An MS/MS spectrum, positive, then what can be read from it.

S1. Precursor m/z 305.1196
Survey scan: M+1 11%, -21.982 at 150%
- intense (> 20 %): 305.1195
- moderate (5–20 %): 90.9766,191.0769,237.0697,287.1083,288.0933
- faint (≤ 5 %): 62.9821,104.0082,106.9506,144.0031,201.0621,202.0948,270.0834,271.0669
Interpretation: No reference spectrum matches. Formula: undetermined. Precursor loses NH3 to 288.0933, H2O to 287.1083, H2O + NH3 to 270.0834. Retention time: 0.5 min. Collision energy 32.

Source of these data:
Species: Homo sapiens
Mass spectrometer: Thermo Q Exactive HF-X Orbitrap
Preparation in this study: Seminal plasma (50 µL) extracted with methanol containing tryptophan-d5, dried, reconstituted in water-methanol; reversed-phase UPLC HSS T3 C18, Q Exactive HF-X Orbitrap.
Clinical group: low semen quality
Material: seminal plasma
Birth outcome: Live birth
Run details: seminal quality: LSQ
Title: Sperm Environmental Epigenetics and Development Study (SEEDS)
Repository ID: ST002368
